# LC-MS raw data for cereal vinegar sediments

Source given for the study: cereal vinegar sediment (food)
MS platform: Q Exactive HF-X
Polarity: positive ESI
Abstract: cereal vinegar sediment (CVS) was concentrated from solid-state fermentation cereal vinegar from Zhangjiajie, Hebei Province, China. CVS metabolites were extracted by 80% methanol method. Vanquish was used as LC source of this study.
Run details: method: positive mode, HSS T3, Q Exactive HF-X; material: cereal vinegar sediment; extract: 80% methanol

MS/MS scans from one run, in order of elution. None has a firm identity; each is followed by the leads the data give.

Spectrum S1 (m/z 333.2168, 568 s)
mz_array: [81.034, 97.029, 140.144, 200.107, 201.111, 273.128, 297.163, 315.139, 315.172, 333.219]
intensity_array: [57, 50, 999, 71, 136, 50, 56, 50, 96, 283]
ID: Ion formula probably C19H29N2O3+.
Peaks:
- m/z 81.034 C5H5O+
- m/z 97.029 C5H5O2+
- m/z 140.144 C9H18N+
- m/z 200.107 C13H14NO+
- m/z 333.219 precursor

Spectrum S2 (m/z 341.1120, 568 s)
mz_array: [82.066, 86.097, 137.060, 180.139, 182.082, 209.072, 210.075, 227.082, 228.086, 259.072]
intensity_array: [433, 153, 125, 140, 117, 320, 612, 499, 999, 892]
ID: Precursor loses C5H8O4 to 209.072. Fragments with one fitting formula: 86.097 C5H12N+, 82.066 C5H8N+.

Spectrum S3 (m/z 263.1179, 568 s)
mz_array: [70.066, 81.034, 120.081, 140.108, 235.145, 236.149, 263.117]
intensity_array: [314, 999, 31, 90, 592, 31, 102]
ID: Fragments with one fitting formula: 140.108 C8H14NO+, 81.034 C5H5O+, 70.066 C4H8N+.

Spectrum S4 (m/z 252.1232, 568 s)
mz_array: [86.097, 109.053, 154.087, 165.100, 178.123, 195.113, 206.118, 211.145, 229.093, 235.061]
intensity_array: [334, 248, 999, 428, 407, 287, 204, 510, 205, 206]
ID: Ion C13H18NO4+, likely [M+H]+ of C13H17NO4; structure open.
Peaks:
- m/z 86.097 C5H12N+
- m/z 109.053 C6H7NO+•
- m/z 154.087 C8H12NO2+
- m/z 178.123 C11H16NO+
- m/z 206.118 C12H16NO2+

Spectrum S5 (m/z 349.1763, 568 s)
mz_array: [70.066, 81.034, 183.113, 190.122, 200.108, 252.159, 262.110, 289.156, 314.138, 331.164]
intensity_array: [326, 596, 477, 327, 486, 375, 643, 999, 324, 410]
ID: Ion C18H25N2O5+, likely [M+H]+ of C18H24N2O5; structure open.
Peaks:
- m/z 70.066 C4H8N+
- m/z 81.034 C5H5O+
- m/z 183.113 C9H15N2O2+
- m/z 200.108 C13H14NO+
- m/z 289.156 C16H21N2O3+

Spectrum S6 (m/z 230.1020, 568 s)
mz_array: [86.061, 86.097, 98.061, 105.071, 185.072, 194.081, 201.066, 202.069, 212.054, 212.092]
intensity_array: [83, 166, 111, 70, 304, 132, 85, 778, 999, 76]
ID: Ion formula probably C10H16NO5+. The call may need more than this one scan.

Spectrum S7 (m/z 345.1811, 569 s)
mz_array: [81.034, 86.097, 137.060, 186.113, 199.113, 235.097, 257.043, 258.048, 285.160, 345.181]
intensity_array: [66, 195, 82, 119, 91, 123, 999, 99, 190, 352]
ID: Ion formula probably C19H25N2O4+. The call may need more than this one scan.

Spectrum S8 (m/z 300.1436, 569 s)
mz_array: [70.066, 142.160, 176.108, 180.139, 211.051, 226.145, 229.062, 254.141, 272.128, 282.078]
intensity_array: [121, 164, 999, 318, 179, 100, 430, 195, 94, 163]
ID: Ion formula probably C14H22NO6+.
Peaks:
- m/z 70.066 C4H8N+
- m/z 176.108 C11H14NO+
- m/z 180.139 C11H18NO+
- m/z 226.145 C12H20NO3+
- m/z 254.141 C13H20NO4+

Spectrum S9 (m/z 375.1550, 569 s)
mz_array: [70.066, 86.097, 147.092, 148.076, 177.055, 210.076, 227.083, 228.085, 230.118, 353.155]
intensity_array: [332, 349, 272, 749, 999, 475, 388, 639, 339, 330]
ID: Ion C19H23N2O6+, likely [M+H]+ of C19H22N2O6; structure open.
Peaks:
- m/z 70.066 C4H8N+
- m/z 86.097 C5H12N+
- m/z 147.092 C9H11N2+
- m/z 148.076 C9H10NO+
- m/z 177.055 C10H9O3+
- m/z 227.083 C13H11N2O2+
- m/z 230.118 C14H16NO2+

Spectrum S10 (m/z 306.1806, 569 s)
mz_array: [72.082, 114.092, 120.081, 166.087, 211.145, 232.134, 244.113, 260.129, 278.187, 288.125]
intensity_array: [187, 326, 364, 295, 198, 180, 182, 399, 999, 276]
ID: Ion formula probably C16H24N3O3+.
Peaks:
- m/z 72.082 C4H10N+
- m/z 114.092 C6H12NO+
- m/z 120.081 C8H10N+
- m/z 166.087 C9H12NO2+
- m/z 211.145 C11H19N2O2+
- m/z 232.134 C14H18NO2+
- m/z 260.129 C15H18NO3+
- m/z 278.187 C15H24N3O2+

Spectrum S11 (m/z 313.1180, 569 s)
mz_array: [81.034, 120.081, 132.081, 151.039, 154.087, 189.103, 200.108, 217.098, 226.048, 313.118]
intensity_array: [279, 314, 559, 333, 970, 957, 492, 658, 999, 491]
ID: Fragments with one fitting formula: 154.087 C8H12NO2+, 132.081 C9H10N+, 120.081 C8H10N+, 81.034 C5H5O+.

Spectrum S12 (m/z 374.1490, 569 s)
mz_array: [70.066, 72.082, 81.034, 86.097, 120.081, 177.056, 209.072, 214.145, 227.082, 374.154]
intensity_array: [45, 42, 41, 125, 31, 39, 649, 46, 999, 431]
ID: Formula candidates: C22H20N3O3+, score 0.09. Fragments with one fitting formula: 86.097 C5H12N+.

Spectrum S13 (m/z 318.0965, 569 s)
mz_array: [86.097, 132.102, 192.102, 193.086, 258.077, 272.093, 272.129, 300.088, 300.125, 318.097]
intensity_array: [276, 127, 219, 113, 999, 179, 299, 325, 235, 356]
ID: Ion formula probably C16H16NO6+.
Peaks:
- m/z 193.086 C11H13O3+
- m/z 258.077 C14H12NO4+
- m/z 272.093 C15H14NO4+
- m/z 300.088 C16H14NO5+
- m/z 318.097 precursor

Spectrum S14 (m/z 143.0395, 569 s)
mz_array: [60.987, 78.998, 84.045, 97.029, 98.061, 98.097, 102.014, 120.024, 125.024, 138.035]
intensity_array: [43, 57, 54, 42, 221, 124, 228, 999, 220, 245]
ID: Fragments with one fitting formula: 98.061 C5H8NO+, 84.045 C4H6NO+.

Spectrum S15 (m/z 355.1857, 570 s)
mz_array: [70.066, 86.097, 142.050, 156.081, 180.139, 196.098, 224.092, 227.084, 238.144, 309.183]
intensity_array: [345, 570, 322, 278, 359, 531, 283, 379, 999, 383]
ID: Ion C17H27N2O6+, likely [M+H]+ of C17H26N2O6; structure open.
Peaks:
- m/z 70.066 C4H8N+
- m/z 86.097 C5H12N+
- m/z 142.050 C6H8NO3+
- m/z 156.081 C11H10N+
- m/z 180.139 C11H18NO+
- m/z 196.098 C10H14NO3+
- m/z 224.092 C11H14NO4+
- m/z 238.144 C13H20NO3+
- m/z 309.183 C16H25N2O4+

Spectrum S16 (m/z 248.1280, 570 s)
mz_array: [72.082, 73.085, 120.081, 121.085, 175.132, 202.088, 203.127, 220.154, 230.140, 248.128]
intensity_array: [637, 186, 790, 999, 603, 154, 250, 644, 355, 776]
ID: Precursor loses C2H6O to 202.088. Fragments with one fitting formula: 120.081 C8H10N+, 72.082 C4H10N+.

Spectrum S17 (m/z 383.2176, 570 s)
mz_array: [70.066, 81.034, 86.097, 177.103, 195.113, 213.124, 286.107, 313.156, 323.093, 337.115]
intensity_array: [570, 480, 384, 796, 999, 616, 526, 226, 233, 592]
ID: Formula candidates: C19H31N2O6+, score 0.86. If right, neutral C19H30N2O6, [M+H]+. If C19H31N2O6+: fragments: 313.156 C18H21N2O3+, 213.124 C10H17N2O3+, 195.113 C10H15N2O2+, 177.103 C10H13N2O+, 86.097 C5H12N+, 81.034 C5H5O+, 70.066 C4H8N+.

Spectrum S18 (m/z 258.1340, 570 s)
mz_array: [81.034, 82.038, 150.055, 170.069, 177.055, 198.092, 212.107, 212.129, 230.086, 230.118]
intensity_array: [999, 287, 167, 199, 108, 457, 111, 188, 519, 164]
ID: Ion formula probably C12H20NO5+. A better scan would help confirm this.

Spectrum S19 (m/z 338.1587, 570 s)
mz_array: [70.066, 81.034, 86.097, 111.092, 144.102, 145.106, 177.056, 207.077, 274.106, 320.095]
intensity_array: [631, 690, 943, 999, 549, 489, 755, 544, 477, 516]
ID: Ion formula probably C17H24NO6+. This ion alone may not settle the call.
Peaks:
- m/z 70.066 C4H8N+
- m/z 81.034 C5H5O+
- m/z 86.097 C5H12N+
- m/z 144.102 C7H14NO2+
- m/z 177.056 C10H9O3+

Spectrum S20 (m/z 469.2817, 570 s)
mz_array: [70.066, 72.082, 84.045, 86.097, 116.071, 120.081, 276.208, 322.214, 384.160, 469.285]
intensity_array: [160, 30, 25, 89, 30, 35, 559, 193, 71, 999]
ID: Fragments with one fitting formula: 120.081 C8H10N+, 116.071 C5H10NO2+, 86.097 C5H12N+, 72.082 C4H10N+, 70.066 C4H8N+.

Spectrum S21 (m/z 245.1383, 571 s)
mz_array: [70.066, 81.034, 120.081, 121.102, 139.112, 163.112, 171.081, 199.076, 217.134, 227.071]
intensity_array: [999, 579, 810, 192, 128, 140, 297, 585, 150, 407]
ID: Fragments with one fitting formula: 139.112 C9H15O+, 121.102 C9H13+, 120.081 C8H10N+, 81.034 C5H5O+, 70.066 C4H8N+.

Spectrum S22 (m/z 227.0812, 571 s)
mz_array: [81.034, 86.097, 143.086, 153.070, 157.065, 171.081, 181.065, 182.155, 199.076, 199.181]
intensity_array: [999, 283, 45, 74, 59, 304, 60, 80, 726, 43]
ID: Ion C13H11N2O2+, likely [M+H]+ of C13H10N2O2; structure open.
Peaks:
- m/z 81.034 C5H5O+
- m/z 143.086 C11H11+
- m/z 153.070 C12H9+
- m/z 157.065 C11H9O+
- m/z 171.081 C12H11O+

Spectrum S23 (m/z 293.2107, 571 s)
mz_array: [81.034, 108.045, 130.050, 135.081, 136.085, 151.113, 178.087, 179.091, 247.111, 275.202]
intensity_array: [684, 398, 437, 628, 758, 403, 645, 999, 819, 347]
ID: Precursor loses H2O to 275.202. Fragments with one fitting formula: 151.113 C10H15O+, 135.081 C9H11O+, 81.034 C5H5O+.

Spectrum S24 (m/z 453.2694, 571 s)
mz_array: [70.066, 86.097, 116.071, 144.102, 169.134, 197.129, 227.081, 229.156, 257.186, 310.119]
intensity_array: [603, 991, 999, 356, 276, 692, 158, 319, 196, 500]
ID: Ion C22H37N4O6+, likely [M+H]+ of C22H36N4O6; structure open.
Peaks:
- m/z 70.066 C4H8N+
- m/z 86.097 C5H12N+
- m/z 116.071 C5H10NO2+
- m/z 144.102 C7H14NO2+
- m/z 169.134 C9H17N2O+
- m/z 197.129 C10H17N2O2+
- m/z 229.156 C11H21N2O3+
- m/z 257.186 C13H25N2O3+

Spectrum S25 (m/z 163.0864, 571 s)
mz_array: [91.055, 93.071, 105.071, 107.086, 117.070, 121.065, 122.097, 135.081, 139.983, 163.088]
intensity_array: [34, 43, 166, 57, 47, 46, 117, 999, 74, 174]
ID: Ion formula probably C9H11N2O+. May be an in-source fragment.

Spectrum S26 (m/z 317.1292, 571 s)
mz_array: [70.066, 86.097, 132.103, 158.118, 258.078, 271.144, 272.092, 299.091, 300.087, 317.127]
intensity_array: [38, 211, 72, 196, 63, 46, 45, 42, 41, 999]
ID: Fragments with one fitting formula: 158.118 C8H16NO2+, 132.103 C6H14NO2+, 86.097 C5H12N+, 70.066 C4H8N+.

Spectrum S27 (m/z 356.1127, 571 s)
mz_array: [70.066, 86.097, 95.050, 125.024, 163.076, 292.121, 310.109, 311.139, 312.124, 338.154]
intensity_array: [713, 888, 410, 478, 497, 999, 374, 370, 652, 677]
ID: Ion formula probably C19H18NO6+.
Peaks:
- m/z 70.066 C4H8N+
- m/z 95.050 C6H7O+
- m/z 125.024 C6H5O3+
- m/z 163.076 C10H11O2+
- m/z 310.109 C18H16NO4+
- m/z 312.124 C18H18NO4+

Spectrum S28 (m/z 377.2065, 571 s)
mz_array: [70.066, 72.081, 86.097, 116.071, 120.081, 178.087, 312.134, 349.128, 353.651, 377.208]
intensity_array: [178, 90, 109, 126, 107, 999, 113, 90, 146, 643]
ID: Formula candidates: C20H29N2O5+, score 0.37. Fragments with one fitting formula: 120.081 C8H10N+, 116.071 C5H10NO2+, 86.097 C5H12N+, 72.081 C4H10N+, 70.066 C4H8N+.

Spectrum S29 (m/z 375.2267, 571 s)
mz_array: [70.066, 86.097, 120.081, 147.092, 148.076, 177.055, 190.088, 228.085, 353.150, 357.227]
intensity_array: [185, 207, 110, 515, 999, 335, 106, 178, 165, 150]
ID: Formula candidates: C21H31N2O4+, score 0.11. Fragments with one fitting formula: 147.092 C9H11N2+, 120.081 C8H10N+, 86.097 C5H12N+, 70.066 C4H8N+.

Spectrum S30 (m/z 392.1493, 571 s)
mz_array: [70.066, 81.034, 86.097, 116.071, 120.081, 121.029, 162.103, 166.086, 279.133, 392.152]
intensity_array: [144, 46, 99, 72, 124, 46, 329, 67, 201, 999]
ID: Fragments with one fitting formula: 162.103 C9H12N3+, 120.081 C8H10N+, 116.071 C5H10NO2+, 86.097 C5H12N+, 81.034 C5H5O+, 70.066 C4H8N+.

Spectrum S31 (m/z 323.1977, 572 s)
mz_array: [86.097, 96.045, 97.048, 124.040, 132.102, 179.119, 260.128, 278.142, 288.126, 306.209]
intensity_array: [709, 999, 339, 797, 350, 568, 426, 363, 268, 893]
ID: Ion formula probably C17H27N2O4+. A better scan would help confirm this.
Peaks:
- m/z 86.097 C5H12N+
- m/z 96.045 C5H6NO+
- m/z 124.040 C6H6NO2+
- m/z 132.102 C6H14NO2+
- m/z 179.119 C10H15N2O+

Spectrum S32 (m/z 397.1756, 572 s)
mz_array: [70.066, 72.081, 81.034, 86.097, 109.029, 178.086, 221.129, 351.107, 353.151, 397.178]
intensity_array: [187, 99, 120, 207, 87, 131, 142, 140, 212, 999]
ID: Ion formula probably C22H25N2O5+.
Peaks:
- m/z 70.066 C4H8N+
- m/z 72.081 C4H10N+
- m/z 81.034 C5H5O+
- m/z 86.097 C5H12N+
- m/z 109.029 C6H5O2+
- m/z 178.086 C10H12NO2+
- m/z 221.129 C12H17N2O2+
- m/z 353.151 C20H21N2O4+
- m/z 397.178 precursor

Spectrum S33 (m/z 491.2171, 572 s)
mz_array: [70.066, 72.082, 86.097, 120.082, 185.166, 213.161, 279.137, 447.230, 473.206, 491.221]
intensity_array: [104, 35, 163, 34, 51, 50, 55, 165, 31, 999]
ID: Formula candidates: C20H35N4O8S+, score 0.11. Precursor loses CO2 to 447.230. Fragments with one fitting formula: 120.082 C8H10N+, 86.097 C5H12N+, 72.082 C4H10N+, 70.066 C4H8N+.

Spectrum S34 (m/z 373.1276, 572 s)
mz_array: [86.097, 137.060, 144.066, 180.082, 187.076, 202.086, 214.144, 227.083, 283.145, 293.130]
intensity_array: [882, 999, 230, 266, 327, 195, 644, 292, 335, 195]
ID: Fragments with one fitting formula: 144.066 C6H10NO3+, 86.097 C5H12N+.
